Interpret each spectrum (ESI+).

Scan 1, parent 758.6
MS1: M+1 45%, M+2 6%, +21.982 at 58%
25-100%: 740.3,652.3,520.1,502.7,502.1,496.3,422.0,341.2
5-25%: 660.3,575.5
Ion formula probably C42H81NO8P+. This scan alone may not settle the call. Retention 35.3 min. CE 35.

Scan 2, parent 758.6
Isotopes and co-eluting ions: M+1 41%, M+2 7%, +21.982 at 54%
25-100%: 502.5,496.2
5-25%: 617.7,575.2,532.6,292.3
Ion formula probably C42H81NO8P+. This scan alone may not settle the call. Retention 35.1 min. CE 35.

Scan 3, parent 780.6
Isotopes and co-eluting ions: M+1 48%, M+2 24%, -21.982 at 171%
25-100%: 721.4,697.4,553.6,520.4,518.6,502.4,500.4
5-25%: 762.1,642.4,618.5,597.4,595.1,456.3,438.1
Ion formula probably C42H80NNaO8P+. This ion alone may not settle the call. Retention 35.2 min. CE 35.

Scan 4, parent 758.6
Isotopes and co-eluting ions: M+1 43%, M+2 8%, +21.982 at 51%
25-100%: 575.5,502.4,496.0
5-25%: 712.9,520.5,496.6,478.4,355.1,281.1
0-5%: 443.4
Ion formula probably C42H81NO8P+. This scan alone may not settle the call. Retention 35.0 min. CE 35.

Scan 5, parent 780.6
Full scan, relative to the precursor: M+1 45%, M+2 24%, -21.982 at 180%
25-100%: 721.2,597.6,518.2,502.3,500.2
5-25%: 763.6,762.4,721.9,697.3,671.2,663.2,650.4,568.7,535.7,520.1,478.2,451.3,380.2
Ion formula probably C42H80NNaO8P+. This ion alone may not settle the call. Retention 35.1 min. CE 35.

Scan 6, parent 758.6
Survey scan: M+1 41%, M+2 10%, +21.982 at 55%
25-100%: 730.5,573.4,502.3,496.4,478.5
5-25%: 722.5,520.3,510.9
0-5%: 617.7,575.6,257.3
Ion formula probably C42H81NO8P+. This scan alone may not settle the call. Retention 35.1 min. CE 35.

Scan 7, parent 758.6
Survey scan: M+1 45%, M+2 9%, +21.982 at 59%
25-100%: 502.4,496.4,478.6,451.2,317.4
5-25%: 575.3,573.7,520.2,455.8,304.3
Ion formula probably C42H81NO8P+. This scan alone may not settle the call. Retention 35.2 min. CE 35.

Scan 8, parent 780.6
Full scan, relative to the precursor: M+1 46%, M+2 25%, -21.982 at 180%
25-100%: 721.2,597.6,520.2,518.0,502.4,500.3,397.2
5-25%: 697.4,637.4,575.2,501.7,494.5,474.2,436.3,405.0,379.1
Ion formula probably C42H80NNaO8P+. This ion alone may not settle the call. Retention 35.2 min. CE 35.

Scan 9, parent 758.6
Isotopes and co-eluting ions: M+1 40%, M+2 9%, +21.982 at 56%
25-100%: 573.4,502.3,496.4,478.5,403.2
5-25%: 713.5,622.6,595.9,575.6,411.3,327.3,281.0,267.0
Ion formula probably C42H81NO8P+. This scan alone may not settle the call. Retention 35.1 min. CE 35.

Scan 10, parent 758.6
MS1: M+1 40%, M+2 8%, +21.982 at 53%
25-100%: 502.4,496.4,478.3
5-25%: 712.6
Ion formula probably C42H81NO8P+. This scan alone may not settle the call. Retention 35.2 min. CE 35.

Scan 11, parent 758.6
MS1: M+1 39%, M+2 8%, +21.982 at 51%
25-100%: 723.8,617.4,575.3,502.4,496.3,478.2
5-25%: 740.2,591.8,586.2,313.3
Ion formula probably C42H81NO8P+. This scan alone may not settle the call. Retention 35.2 min. CE 35.

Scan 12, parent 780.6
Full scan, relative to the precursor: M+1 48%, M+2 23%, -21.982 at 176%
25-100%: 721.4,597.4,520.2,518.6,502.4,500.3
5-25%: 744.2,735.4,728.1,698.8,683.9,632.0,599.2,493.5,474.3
Ion formula probably C42H80NNaO8P+. This ion alone may not settle the call. Retention 35.3 min. CE 35.

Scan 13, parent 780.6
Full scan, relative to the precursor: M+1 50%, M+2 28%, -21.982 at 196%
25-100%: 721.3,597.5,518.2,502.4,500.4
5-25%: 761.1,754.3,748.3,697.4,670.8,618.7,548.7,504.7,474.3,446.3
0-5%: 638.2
Ion formula probably C42H80NNaO8P+. This ion alone may not settle the call. Retention 35.2 min. CE 35.

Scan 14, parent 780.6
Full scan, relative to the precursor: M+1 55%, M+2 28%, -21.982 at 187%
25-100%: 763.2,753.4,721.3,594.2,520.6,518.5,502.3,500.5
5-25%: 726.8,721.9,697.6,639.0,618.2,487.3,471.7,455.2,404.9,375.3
Ion formula probably C42H80NNaO8P+. This ion alone may not settle the call. Retention 35.2 min. CE 35.

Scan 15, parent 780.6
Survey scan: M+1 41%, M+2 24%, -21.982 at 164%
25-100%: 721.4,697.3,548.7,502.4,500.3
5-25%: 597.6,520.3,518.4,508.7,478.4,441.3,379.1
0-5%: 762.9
Ion formula probably C42H80NNaO8P+. This ion alone may not settle the call. Retention 35.1 min. CE 35.

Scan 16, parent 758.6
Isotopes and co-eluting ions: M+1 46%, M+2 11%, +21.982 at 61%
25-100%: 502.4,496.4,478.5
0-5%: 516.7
Ion formula probably C42H81NO8P+. This scan alone may not settle the call. Retention 35.1 min. CE 35.

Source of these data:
Organisms in the study include: Solanum lycopersicum, Solanum peruvianum, Solanum pennellii, Solanum galapagense
Instrument: LTQ-FT (Thermo Fisher Scientific)
Sample: organism: Solanum galapagense; cultivar: LA1408; tissue: fruit
Study: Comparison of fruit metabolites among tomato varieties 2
